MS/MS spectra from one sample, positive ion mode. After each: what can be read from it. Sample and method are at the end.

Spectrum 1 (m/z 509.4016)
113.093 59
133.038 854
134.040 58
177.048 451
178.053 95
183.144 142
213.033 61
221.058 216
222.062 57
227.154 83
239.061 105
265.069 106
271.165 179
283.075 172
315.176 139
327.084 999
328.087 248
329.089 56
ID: Ion formula probably C27H57O8+. A better scan would help confirm this. Much of the strong signal is not assigned to this ion. Elutes at 406 s.

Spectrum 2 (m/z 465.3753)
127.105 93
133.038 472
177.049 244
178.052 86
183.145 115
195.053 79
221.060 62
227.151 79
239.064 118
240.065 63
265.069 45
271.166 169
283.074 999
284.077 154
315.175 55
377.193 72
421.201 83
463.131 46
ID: Ion formula probably C25H53O7+. A better scan would help confirm this. Much of the strong signal is not assigned to this ion. Elutes at 406 s.

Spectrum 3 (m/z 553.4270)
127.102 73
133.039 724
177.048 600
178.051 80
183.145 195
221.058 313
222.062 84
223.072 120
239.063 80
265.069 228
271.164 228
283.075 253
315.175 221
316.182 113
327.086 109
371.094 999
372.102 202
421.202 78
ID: Ion formula probably C29H61O9+. A better scan would help confirm this. Much of the strong signal is not assigned to this ion. Elutes at 406 s.

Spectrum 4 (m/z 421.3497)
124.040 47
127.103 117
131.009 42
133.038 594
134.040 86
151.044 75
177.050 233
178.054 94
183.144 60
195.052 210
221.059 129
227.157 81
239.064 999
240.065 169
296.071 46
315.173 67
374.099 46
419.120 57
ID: Ion formula probably C23H49O6+. A better scan would help confirm this. Much of the strong signal is not assigned to this ion. Elutes at 406 s.

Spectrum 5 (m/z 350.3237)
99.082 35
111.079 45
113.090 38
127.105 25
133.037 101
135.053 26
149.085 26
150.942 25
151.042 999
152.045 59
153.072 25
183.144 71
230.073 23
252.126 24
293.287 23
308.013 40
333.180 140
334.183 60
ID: The ion is C19H44NO4+. A better scan would help confirm this. Elutes at 406 s.

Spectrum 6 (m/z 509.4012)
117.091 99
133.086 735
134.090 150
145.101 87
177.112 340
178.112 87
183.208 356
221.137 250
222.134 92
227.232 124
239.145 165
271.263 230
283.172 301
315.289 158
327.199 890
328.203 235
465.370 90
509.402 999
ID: Likely formula C27H56O8 ([M+H]+, ion C27H57O8+). A better scan would help confirm this. Elutes at 407 s.
Ranked candidates for C27H56O8 [M+H]+: CCCCCCCCCCCCCOCCOCCOCCOCCOCCOCCOCCO 22%; CC(C)CCCCCCCCCCOCCOCCOCCOCCOCCOCCOCCO 9%; other 69%

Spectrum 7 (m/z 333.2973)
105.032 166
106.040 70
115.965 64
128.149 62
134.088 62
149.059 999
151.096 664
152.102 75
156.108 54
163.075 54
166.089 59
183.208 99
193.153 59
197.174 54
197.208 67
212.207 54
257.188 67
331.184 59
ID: The ion is C19H41O4+. A better scan would help confirm this. Elutes at 407 s.

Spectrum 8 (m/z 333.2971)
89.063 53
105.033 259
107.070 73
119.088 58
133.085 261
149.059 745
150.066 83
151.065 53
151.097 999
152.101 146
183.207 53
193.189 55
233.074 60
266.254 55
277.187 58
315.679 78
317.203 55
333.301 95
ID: Ion formula probably C19H41O4+. A better scan would help confirm this. Elutes at 408 s.
Ranked candidates for C19H40O4 [M+H]+: 2-[2-(2-tridecoxyethoxy)ethoxy]ethanol, CCCCCCCCCCCCCOCCOCCOCCO 23%; 2-[2-[2-(11-methyldodecoxy)ethoxy]ethoxy]ethanol, CC(C)CCCCCCCCCCOCCOCCOCCO 4%; other 73%

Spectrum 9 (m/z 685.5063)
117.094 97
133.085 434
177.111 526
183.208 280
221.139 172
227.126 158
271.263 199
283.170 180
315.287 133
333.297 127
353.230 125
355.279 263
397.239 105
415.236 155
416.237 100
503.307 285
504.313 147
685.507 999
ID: Assigned ions: 177.111 C8H17O4+, 133.085 C6H13O3+. Ion formula probably C35H73O12+. Elutes at 410 s.
Ranked candidates for C35H72O12 [M+H]+: CCCCCCCCCCCCCOCCOCCOCCOCCOCCOCCOCCOCCOCCOCCOCCO 19%; CC(C)CCCCCCCCCCOCCOCCOCCOCCOCCOCCOCCOCCOCCOCCOCCO 7%; other 74%

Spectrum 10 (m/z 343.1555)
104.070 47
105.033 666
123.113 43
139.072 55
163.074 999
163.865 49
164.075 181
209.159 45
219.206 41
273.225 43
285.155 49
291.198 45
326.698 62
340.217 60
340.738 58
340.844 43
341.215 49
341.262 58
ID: Likely formula C20H22O5 ([M+H]+, ion C20H23O5+). A better scan would help confirm this. Elutes at 411 s.
Ranked candidates for C20H22O5 [M+H]+: Di(propylene glycol) dibenzoate, CC(COCC(C)OC(=O)c1ccccc1)OC(=O)c1ccccc1 29%; 2-(2-benzoyloxypropoxy)propyl benzoate, CC(COC(=O)c1ccccc1)OCC(C)OC(=O)c1ccccc1 17%; 3-(3-benzoyloxypropoxy)propyl benzoate, O=C(OCCCOCCCOC(=O)c1ccccc1)c1ccccc1 9%; 3-(2-benzoyloxypropoxy)propyl benzoate, CC(COCCCOC(=O)c1ccccc1)OC(=O)c1ccccc1 3%; other 42%

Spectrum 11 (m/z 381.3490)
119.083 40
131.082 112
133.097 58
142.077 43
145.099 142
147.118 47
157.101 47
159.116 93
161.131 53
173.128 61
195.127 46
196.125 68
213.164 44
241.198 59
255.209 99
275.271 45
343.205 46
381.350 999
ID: Ion formula probably C28H45+. A better scan would help confirm this. Elutes at 413 s.

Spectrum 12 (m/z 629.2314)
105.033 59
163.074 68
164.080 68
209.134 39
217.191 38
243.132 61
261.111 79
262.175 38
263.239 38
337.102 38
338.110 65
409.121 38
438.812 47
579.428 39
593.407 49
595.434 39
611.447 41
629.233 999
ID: Likely formula C34H38O10 ([M+Na]+, ion C34H38NaO10+). Likely class: Benzene and substituted derivatives. This ion alone may not settle the call. Elutes at 415 s.

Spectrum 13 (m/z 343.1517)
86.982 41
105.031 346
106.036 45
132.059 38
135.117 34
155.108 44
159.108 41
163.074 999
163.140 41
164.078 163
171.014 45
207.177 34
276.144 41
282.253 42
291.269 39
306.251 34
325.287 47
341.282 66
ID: Tentatively Di(propylene glycol) dibenzoate, CC(COCC(C)OC(=O)c1ccccc1)OC(=O)c1ccccc1 or a related isomer (C20H22O5, [M+H]+). A better scan would help confirm this. Elutes at 418 s.
Ranked candidates for C20H22O5 [M+H]+: Di(propylene glycol) dibenzoate, CC(COCC(C)OC(=O)c1ccccc1)OC(=O)c1ccccc1 33%; 2-(2-benzoyloxypropoxy)propyl benzoate, CC(COC(=O)c1ccccc1)OCC(C)OC(=O)c1ccccc1 19%; 3-(3-benzoyloxypropoxy)propyl benzoate, O=C(OCCCOCCCOC(=O)c1ccccc1)c1ccccc1 11%; 3-(2-benzoyloxypropoxy)propyl benzoate, CC(COCCCOC(=O)c1ccccc1)OC(=O)c1ccccc1 3%; other 34%

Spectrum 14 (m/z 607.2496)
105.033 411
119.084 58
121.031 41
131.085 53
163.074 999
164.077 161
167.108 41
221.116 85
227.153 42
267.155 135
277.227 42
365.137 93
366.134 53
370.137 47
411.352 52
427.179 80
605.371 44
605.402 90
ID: Ion formula probably C34H39O10+. This ion alone may not settle the call. Elutes at 419 s.

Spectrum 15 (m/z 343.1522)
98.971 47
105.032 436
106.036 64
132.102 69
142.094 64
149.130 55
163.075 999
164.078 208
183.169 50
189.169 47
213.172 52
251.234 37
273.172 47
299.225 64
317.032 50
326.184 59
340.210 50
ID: Tentatively Di(propylene glycol) dibenzoate, CC(COCC(C)OC(=O)c1ccccc1)OC(=O)c1ccccc1 or a related isomer (C20H22O5, [M+H]+). A better scan would help confirm this. Elutes at 422 s.
Ranked candidates for C20H22O5 [M+H]+: Di(propylene glycol) dibenzoate, CC(COCC(C)OC(=O)c1ccccc1)OC(=O)c1ccccc1 33%; 2-(2-benzoyloxypropoxy)propyl benzoate, CC(COC(=O)c1ccccc1)OCC(C)OC(=O)c1ccccc1 19%; 3-(3-benzoyloxypropoxy)propyl benzoate, O=C(OCCCOCCCOC(=O)c1ccccc1)c1ccccc1 11%; 3-(2-benzoyloxypropoxy)propyl benzoate, CC(COCCCOC(=O)c1ccccc1)OC(=O)c1ccccc1 3%; other 34%

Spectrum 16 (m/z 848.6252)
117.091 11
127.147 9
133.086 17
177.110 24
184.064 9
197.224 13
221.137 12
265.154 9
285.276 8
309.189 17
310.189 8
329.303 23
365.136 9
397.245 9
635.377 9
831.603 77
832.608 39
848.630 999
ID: Likely formula C42H86O15 ([M+NH4]+, ion C42H90NO15+). Likely class: Organooxygen compounds. A better scan would help confirm this. Elutes at 431 s.
Ranked candidates for C42H86O15 [M+NH4]+: CCCCCCCCCCCCCCOCCOCCOCCOCCOCCOCCOCCOCCOCCOCCOCCOCCOCCOCCO 40%; other 60%

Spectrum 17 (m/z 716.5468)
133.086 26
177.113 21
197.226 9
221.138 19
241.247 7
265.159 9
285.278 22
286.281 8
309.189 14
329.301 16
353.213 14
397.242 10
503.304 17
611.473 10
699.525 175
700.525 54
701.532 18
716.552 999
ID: Tentatively CCCCCCCCCCCCCCOCCOCCOCCOCCOCCOCCOCCOCCOCCOCCOCCO or a related isomer (C36H74O12, [M+NH4]+). Likely class: Organooxygen compounds. Elutes at 434 s.
Ranked candidates for C36H74O12 [M+NH4]+: CCCCCCCCCCCCCCOCCOCCOCCOCCOCCOCCOCCOCCOCCOCCOCCO 51%; other 49%

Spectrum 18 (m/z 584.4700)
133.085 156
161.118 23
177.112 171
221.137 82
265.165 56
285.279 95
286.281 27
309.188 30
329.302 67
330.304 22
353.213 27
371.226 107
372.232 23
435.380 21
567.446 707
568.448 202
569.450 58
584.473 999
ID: Tentatively CCCCCCCCCCCCCCOCCOCCOCCOCCOCCOCCOCCOCCO or a related isomer (C30H62O9, [M+NH4]+). Likely class: Organooxygen compounds. Elutes at 439 s.
Ranked candidates for C30H62O9 [M+NH4]+: CCCCCCCCCCCCCCOCCOCCOCCOCCOCCOCCOCCOCCO 51%; other 49%

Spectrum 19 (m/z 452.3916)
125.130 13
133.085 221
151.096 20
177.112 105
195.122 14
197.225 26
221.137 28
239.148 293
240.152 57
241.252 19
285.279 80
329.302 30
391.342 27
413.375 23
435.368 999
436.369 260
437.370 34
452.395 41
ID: Tentatively CCCCCCCCCCCCCCOCCOCCOCCOCCOCCO or a related isomer (C24H50O6, [M+NH4]+). Likely class: Organooxygen compounds. Elutes at 443 s.
Ranked candidates for C24H50O6 [M+NH4]+: CCCCCCCCCCCCCCOCCOCCOCCOCCOCCO 65%; other 35%

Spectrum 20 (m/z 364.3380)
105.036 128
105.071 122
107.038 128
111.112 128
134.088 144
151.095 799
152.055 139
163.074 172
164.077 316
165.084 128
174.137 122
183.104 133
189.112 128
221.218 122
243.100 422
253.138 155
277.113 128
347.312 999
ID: Mass differences fit NH3 to 347.312. Ion formula probably C20H46NO4+. A better scan would help confirm this. Much of the strong signal is not assigned to this ion. Elutes at 445 s.

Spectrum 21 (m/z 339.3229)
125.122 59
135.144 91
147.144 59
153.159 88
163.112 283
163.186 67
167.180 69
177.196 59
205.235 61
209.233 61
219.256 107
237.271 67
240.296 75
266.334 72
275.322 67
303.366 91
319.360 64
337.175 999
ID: Ion formula probably C22H43O2+. A better scan would help confirm this. Much of the strong signal is not assigned to this ion. Elutes at 454 s.

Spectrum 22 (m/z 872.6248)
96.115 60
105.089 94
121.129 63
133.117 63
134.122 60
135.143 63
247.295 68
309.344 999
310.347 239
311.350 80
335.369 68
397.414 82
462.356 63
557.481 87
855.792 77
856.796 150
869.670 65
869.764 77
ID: Ion formula probably C44H90NO15+. A better scan would help confirm this. Elutes at 455 s.

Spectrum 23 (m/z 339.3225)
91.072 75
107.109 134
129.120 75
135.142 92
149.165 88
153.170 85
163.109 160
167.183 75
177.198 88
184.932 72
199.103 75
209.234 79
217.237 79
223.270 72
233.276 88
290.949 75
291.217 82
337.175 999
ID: Ion formula probably C22H43O2+. A better scan would help confirm this. Much of the strong signal is not assigned to this ion. Elutes at 455 s.

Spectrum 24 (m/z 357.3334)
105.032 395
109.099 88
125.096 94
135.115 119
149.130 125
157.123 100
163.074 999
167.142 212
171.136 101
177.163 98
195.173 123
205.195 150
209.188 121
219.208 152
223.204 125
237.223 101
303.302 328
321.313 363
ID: Mass differences fit 2 H2O to 321.313, 3 H2O to 303.302. Likely formula C22H44O3 ([M+H]+, ion C22H45O3+). Elutes at 457 s.

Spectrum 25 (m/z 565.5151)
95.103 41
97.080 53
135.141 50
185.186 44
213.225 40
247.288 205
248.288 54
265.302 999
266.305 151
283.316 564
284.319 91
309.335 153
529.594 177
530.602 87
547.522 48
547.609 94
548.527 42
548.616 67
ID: Ion formula probably C36H69O4+. A better scan would help confirm this. Much of the strong signal is not assigned to this ion. Elutes at 465 s.

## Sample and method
Species: Homo sapiens
Acquired on: maXis
Material: skin swab
Data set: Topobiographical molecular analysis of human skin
